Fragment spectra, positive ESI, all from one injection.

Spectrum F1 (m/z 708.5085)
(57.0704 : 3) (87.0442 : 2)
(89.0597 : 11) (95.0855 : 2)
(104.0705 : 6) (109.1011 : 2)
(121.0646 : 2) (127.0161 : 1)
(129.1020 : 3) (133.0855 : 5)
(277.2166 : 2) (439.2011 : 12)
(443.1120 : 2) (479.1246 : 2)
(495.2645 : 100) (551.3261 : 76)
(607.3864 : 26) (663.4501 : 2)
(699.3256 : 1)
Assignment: Low-mass fragments fit 133.0855 C6H13O3+, 104.0705 C4H10NO2+, 89.0597 C4H9O2+. RT = 21.0 min

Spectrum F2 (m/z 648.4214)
(57.0703 : 10) [C4H9+] (58.0657 : 39) [C3H8N+]
(67.0548 : 16) [C5H7+] (69.0704 : 9) [C5H9+]
(81.0702 : 21) [C6H9+] (83.0858 : 10) [C6H11+]
(85.0651 : 4) [C5H9O+] (89.0597 : 9)
(93.0699 : 4) (95.0857 : 23) [C7H11+]
(97.1011 : 8) [C7H13+] (109.1012 : 32) [C8H13+]
(121.1009 : 7) [C9H13+] (126.0217 : 10)
(135.1168 : 7) [C10H15+] (147.1163 : 10) [C11H15+]
(155.1059 : 8) [C9H15O2+] (165.1265 : 4) [C11H17O+]
(173.1167 : 12) [C9H17O3+] (184.0727 : 77) [C5H15NO4P+]
(210.1849 : 16) [C13H24NO+] (228.1946 : 16) [C13H26NO2+]
(244.2261 : 18) [C14H30NO2+] (265.2518 : 4) [C18H33O+]
(436.3754 : 12) (454.3879 : 96) [C27H52NO4+]
(493.3871 : 100) [C30H53O5+] (536.3359 : 14) [C26H51NO8P+]
Assignment: Likely formula C33H62NO9P ([M+H]+, ion C33H63NO9P+). Class: Glycerophospholipids. This scan alone may not settle the call. RT = 21.2 min.
Possible structures for C33H62NO9P [M+H]+ (probability): CCCCCCCCC=CCCCCCCCC(=O)OCC(COP(=O)(O)OCCNC)OC(=O)CCCCCCCC=O (in silico), p=0.12; none of these, p=0.88

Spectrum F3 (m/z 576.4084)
(57.0704 : 57) [C4H9+] (60.0449 : 57)
(67.0547 : 49) [C5H7+] (69.0703 : 56) [C5H9+]
(81.0702 : 100) [C6H9+] (83.0857 : 75) [C6H11+]
(89.0599 : 82) [C4H9O2+] (95.0856 : 92) [C7H11+]
(97.1013 : 47) [C7H13+] (109.1009 : 56) [C8H13+]
(111.1165 : 27) [C8H15+] (121.1008 : 33) [C9H13+]
(123.1165 : 31) [C9H15+] (124.0059 : 22)
(133.0852 : 62) [C6H13O3+] (135.1163 : 28) [C10H15+]
(137.1317 : 24) [C10H17+] (233.1887 : 25) [C16H25O+]
(277.2142 : 40) (306.3152 : 63) [C21H40N+]
(324.3242 : 97) (334.2382 : 34)
(335.2422 : 53) [C17H35O6+] (336.2378 : 93) [C16H34NO6+]
(353.2522 : 26) [C17H37O7+] (354.2493 : 43) [C16H36NO7+]
(558.4363 : 29) (558.5230 : 36)
Assignment: Tentative composition C30H58NO9+. This scan alone may not settle the call. RT = 21.1 min

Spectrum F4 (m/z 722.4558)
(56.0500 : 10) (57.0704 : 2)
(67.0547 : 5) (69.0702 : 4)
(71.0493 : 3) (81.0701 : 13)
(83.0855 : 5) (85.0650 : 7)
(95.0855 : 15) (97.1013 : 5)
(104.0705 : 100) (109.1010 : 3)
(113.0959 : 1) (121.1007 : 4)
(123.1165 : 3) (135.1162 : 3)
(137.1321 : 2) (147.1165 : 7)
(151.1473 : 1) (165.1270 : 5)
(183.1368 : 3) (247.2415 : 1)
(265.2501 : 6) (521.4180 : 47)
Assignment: Low-mass fragments fit 165.1270 C11H17O+, 147.1165 C11H15+, 104.0705 C4H10NO2+, 97.1013 C7H13+, 95.0855 C7H11+, 85.0650 C5H9O+, 81.0701 C6H9+, 56.0500 C3H6N+. RT = 21.0 min

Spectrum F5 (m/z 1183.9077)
(95.0855 : 2) (99.0667 : 1)
(124.0056 : 12) [C2H6NO3S+] (160.9704 : 1)
(234.7479 : 1) (320.2214 : 2)
(334.2396 : 93) [C17H36NO3S+] (352.2500 : 100) [C17H38NO4S+]
(500.4142 : 1) (556.4362 : 20)
(574.4474 : 28) (592.4479 : 2)
(987.6162 : 2)
Assignment: Likely formula C32H65NO6S ([2M+H]+, ion C64H131N2O12S2+). This ion alone may not settle the call. RT = 21.1 min

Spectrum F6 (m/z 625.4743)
(60.0449 : 14) [C2H6NO+] (70.0653 : 4) [C4H8N+]
(81.0702 : 4) [C6H9+] (83.0858 : 13) [C6H11+]
(84.0809 : 33) [C5H10N+] (95.0857 : 11) [C7H11+]
(97.1014 : 10) [C7H13+] (106.0499 : 47) [C3H8NO3+]
(115.0861 : 19) [C5H11N2O+] (116.0344 : 5) [C4H6NO3+]
(121.1006 : 10) [C9H13+] (129.1021 : 30) [C6H13N2O+]
(135.1162 : 6) [C10H15+] (145.0602 : 99) [C5H9N2O3+]
(147.1126 : 11) [C6H15N2O2+] (163.0708 : 6) [C5H11N2O4+]
(223.2047 : 100) [C15H27O+] (237.2201 : 43) [C16H29O+]
(252.2315 : 36) [C16H30NO+] (266.2466 : 17) [C17H32NO+]
(280.2262 : 30) [C17H30NO2+] (294.2420 : 13) [C18H32NO2+]
(298.2372 : 11) [C17H32NO3+] (367.2571 : 27) [C20H35N2O4+]
(381.2738 : 5) [C21H37N2O4+] (383.3249 : 28) [C22H43N2O3+]
(385.2677 : 11) [C20H37N2O5+] (401.3336 : 5)
Assignment: [M+H]+ of C35H64N2O7; a weak lead is CCCCCC=CCCCCCCCC(=O)OC(CCCCCCC)CCCCCCC(=O)NCC(=O)NC(CO)C(=O)O or something close to it. RT = 21.2 min.
Possible structures for C35H64N2O7 [M+H]+ (probability): CCCCCC=CCCCCCCCC(=O)OC(CCCCCCC)CCCCCCC(=O)NCC(=O)NC(CO)C(=O)O, p=0.08; CCCCC=CCCCCCCCC(=O)OC(CCCCCCCC)CCCCCCC(=O)NCC(=O)NC(CO)C(=O)O, p=0.07; CC(C)CCCCCCCC=CCCC(=O)OC(CCCCCCCCCC(C)C)CC(=O)NCC(=O)NC(CO)C(=O)O (in silico), p=0.03; none of these, p=0.82

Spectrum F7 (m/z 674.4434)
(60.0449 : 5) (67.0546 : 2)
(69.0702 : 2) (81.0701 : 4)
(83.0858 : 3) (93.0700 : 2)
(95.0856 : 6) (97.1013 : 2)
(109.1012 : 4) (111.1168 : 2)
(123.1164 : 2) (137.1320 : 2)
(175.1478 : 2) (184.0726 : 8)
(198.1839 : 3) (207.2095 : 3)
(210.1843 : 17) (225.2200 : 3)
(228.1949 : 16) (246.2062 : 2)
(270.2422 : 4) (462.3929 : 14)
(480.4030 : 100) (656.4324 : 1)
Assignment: Candidate ion formulas, none certain: C35H64NO11+, score 0.86. If right, neutral C35H63NO11, [M+H]+. Under C35H64NO11+: assigned ions: 480.4030 C29H54NO4+, 462.3929 C29H52NO3+, 228.1949 C13H26NO2+, 210.1843 C13H24NO+, 95.0856 C7H11+, 60.0449 C2H6NO+. RT = 21.1 min

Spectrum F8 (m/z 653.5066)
(57.0704 : 3) (60.0448 : 15) [C2H6NO+]
(69.0703 : 5) [C5H9+] (81.0701 : 11) [C6H9+]
(83.0859 : 8) [C6H11+] (88.0393 : 6) [C3H6NO2+]
(95.0856 : 12) [C7H11+] (97.1012 : 16) [C7H13+]
(106.0499 : 46) [C3H8NO3+] (109.1011 : 7) [C8H13+]
(111.1166 : 10) [C8H15+] (116.0342 : 5) [C4H6NO3+]
(121.1010 : 9) [C9H13+] (123.1166 : 8) [C9H15+]
(135.1165 : 9) [C10H15+] (137.1321 : 8) [C10H17+]
(145.0602 : 100) [C5H9N2O3+] (149.1325 : 5) [C11H17+]
(163.0713 : 6) [C5H11N2O4+] (233.2250 : 22)
(251.2359 : 26) [C17H31O+] (280.2621 : 72) [C18H34NO+]
(298.2739 : 10) [C18H36NO2+] (308.2570 : 37) [C19H34NO2+]
(310.2341 : 5) (326.2672 : 10) [C19H36NO3+]
(395.2889 : 40) [C22H39N2O4+] (413.3002 : 21) [C22H41N2O5+]
Assignment: [M+H]+ of C37H68N2O7; a weak lead is CCCCCC=CCCCCCCCC(=O)OC(CCCCCCCC)CCCCCCCC(=O)NCC(=O)NC(CO)C(=O)O or something close to it. RT = 21.0 min.
Possible structures for C37H68N2O7 [M+H]+ (probability): CC(C)CCCCCCCC=CCCC(=O)OC(CCCCCCCCCCCC(C)C)CC(=O)NCC(=O)NC(CO)C(=O)O, p=0.30; CCCCCC=CCCCCCCCC(=O)OC(CCCCCCCC)CCCCCCCC(=O)NCC(=O)NC(CO)C(=O)O, p=0.08; none of these, p=0.62

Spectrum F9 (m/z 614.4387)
(74.0968 : 5) [C4H12N+] (81.0700 : 5) [C6H9+]
(82.0266 : 25) [C2H5NNaO+] (84.1140 : 5)
(103.0754 : 4) [C5H11O2+] (104.9615 : 26) [H2NaO3S+]
(116.0896 : 4) (145.9877 : 6) [C2H5NNaO3S+]
(250.8372 : 4) (262.2137 : 27) [C15H29NNaO+]
(275.2341 : 5) [C17H32NaO+] (280.2233 : 100) [C15H31NNaO2+]
(339.1946 : 39) [C17H32NaO3S+] (356.2214 : 83) [C17H35NNaO3S+]
(374.2322 : 68) [C17H37NNaO4S+] (398.2315 : 49) [C19H37NNaO4S+]
(516.4716 : 50) (578.4170 : 23)
(596.4291 : 46) [C32H63NNaO5S+ (H2O lost)] (614.4366 : 21) [precursor]
Assignment: Tentative composition C32H65NNaO6S+. RT = 21.0 min.
Possible structures for C32H65NO6S [M+Na]+ (probability): CC(C)CCCCCCCCCCCC(O)C(CS(=O)(=O)O)NC(=O)C(O)CCCCCCCCCCC(C)C, p=0.19; none of these, p=0.81

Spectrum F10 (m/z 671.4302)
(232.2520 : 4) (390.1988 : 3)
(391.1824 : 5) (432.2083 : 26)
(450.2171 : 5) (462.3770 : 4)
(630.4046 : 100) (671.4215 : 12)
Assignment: Unassigned. RT = 21.2 min

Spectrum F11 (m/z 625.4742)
(57.0704 : 4) [C4H9+] (60.0448 : 12) [C2H6NO+]
(69.0704 : 5) [C5H9+] (83.0856 : 11) [C6H11+]
(84.0810 : 31) [C5H10N+] (88.0392 : 5) [C3H6NO2+]
(95.0858 : 5) [C7H11+] (97.1011 : 7) [C7H13+]
(106.0498 : 53) [C3H8NO3+] (109.1010 : 4) [C8H13+]
(115.0864 : 15) [C5H11N2O+] (121.1009 : 4)
(129.1018 : 26) [C6H13N2O+] (130.0856 : 5) [C6H12NO2+]
(135.1170 : 5) [C10H15+] (145.0601 : 100) [C5H9N2O3+]
(147.1119 : 5) [C6H15N2O2+] (163.0711 : 7) [C5H11N2O4+]
(223.2047 : 87) [C15H27O+] (237.2205 : 27) [C16H29O+]
(252.2308 : 47) (266.2470 : 7) [C17H32NO+]
(280.2257 : 29) [C17H30NO2+] (298.2364 : 6) [C17H32NO3+]
(367.2578 : 18) [C20H35N2O4+] (383.3264 : 16) [C22H43N2O3+]
(385.2691 : 7) [C20H37N2O5+] (401.3360 : 6) [C22H45N2O4+]
Assignment: Likely formula C35H64N2O7 ([M+H]+, ion C35H65N2O7+). RT = 21.0 min.
Possible structures for C35H64N2O7 [M+H]+ (probability): CC(C)CCCCCCCC=CCCC(=O)OC(CCCCCCCCCC(C)C)CC(=O)NCC(=O)NC(CO)C(=O)O (in silico), p=0.06; CCCCCC=CCCCCCCCC(=O)OC(CCCCCCC)CCCCCCC(=O)NCC(=O)NC(CO)C(=O)O, p=0.05; none of these, p=0.89

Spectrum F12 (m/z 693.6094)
(57.0703 : 2) (69.0703 : 2)
(70.0655 : 30) [C4H8N+] (81.0702 : 2)
(83.0857 : 2) (95.0854 : 2)
(97.1012 : 2) (109.1010 : 1)
(111.1167 : 2) (115.0864 : 100) [C5H11N2O+]
(116.0705 : 8) [C5H10NO2+] (133.0965 : 4) [C5H13N2O2+]
(135.1166 : 2) (137.0261 : 2)
(141.0654 : 2) (159.0755 : 2)
(265.2510 : 4) (333.3259 : 2)
(361.3195 : 10) [C23H41N2O+] (379.3301 : 21) [C23H43N2O2+]
(380.3138 : 12) [C23H42NO3+] (397.3404 : 11) [C23H45N2O3+]
(411.3554 : 3) (415.3494 : 2)
Assignment: Likely formula C42H80N2O5 ([M+H]+, ion C42H81N2O5+). RT = 21.0 min.
Possible structures for C42H80N2O5 [M+H]+ (probability): CCCCCCCCCCCCCCCC(CC(=O)NC(CCCN)C(=O)O)OC(=O)CCCCCCCCCC1CC1CCCCCC, p=0.24; CCCCCCCCCC=CCCCCCCCC(=O)OC(CCCCCCCCC)CCCCCCCC(=O)NC(CCCN)C(=O)O, p=0.03; CCCCCCCCC=CCCCCCCCCC(=O)OC(CCCCCCCCCCCCCCC)CC(=O)NC(CCCN)C(=O)O (in silico), p=0.03; none of these, p=0.70

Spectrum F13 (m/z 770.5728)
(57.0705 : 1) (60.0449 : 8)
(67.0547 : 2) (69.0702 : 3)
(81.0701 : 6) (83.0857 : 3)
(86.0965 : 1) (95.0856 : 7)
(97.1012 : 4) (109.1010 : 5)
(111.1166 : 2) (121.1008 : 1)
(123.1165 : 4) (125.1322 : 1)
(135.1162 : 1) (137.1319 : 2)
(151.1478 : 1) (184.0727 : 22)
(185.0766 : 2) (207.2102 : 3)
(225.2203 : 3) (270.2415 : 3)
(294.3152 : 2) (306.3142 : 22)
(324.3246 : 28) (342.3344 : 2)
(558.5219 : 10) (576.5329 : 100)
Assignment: Low-mass fragments fit 109.1010 C8H13+, 95.0856 C7H11+, 81.0701 C6H9+, 60.0449 C2H6NO+. RT = 21.0 min

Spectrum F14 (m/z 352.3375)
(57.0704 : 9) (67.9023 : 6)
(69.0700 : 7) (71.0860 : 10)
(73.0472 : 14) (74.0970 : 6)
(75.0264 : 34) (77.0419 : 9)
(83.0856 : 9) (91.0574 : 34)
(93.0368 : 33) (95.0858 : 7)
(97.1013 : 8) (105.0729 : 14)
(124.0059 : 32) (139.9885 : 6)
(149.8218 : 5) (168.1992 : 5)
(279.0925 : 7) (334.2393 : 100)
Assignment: Low-mass fragments fit 97.1013 C7H13+, 95.0858 C7H11+, 83.0856 C6H11+, 74.0970 C4H12N+, 71.0860 C5H11+, 69.0700 C5H9+, 57.0704 C4H9+. RT = 21.1 min

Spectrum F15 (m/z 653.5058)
(60.0449 : 15) [C2H6NO+] (69.0703 : 5) [C5H9+]
(81.0701 : 9) [C6H9+] (83.0859 : 9) [C6H11+]
(88.0394 : 8) [C3H6NO2+] (95.0857 : 11) [C7H11+]
(97.1012 : 16) [C7H13+] (106.0498 : 51) [C3H8NO3+]
(109.1010 : 11) [C8H13+] (111.1166 : 7) [C8H15+]
(121.1005 : 8) [C9H13+] (123.1166 : 5) [C9H15+]
(135.1162 : 8) [C10H15+] (137.1319 : 6) [C10H17+]
(145.0602 : 100) [C5H9N2O3+] (149.1321 : 7) [C11H17+]
(151.1475 : 4) (163.0708 : 10) [C5H11N2O4+]
(163.1479 : 4) [C12H19+] (233.2256 : 27) [C17H29+]
(251.2359 : 27) [C17H31O+] (280.2622 : 71) [C18H34NO+]
(298.2726 : 11) [C18H36NO2+] (308.2572 : 36) [C19H34NO2+]
(310.2361 : 5) [C18H32NO3+] (326.2676 : 12) [C19H36NO3+]
(395.2891 : 37) [C22H39N2O4+] (413.2986 : 18)
Assignment: [M+H]+ of C37H68N2O7; a weak lead is CCCCCC=CCCCCCCCC(=O)OC(CCCCCCCC)CCCCCCCC(=O)NCC(=O)NC(CO)C(=O)O or something close to it. RT = 21.2 min.
Possible structures for C37H68N2O7 [M+H]+ (probability): CC(C)CCCCCCCC=CCCC(=O)OC(CCCCCCCCCCCC(C)C)CC(=O)NCC(=O)NC(CO)C(=O)O, p=0.30; CCCCCC=CCCCCCCCC(=O)OC(CCCCCCCC)CCCCCCCC(=O)NCC(=O)NC(CO)C(=O)O, p=0.08; none of these, p=0.62

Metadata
Sample origin: Limimaricola aestuariicola
Instrument: Q Exactive Plus
Study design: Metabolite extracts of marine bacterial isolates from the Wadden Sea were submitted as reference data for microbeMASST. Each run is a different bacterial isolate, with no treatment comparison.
Preparation in this study: Bacterial metabolite extracts analysed on a Q Exactive Plus LC-MS/MS.
This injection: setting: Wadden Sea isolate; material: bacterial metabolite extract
Project: microbeMASST submission MPI Bremen
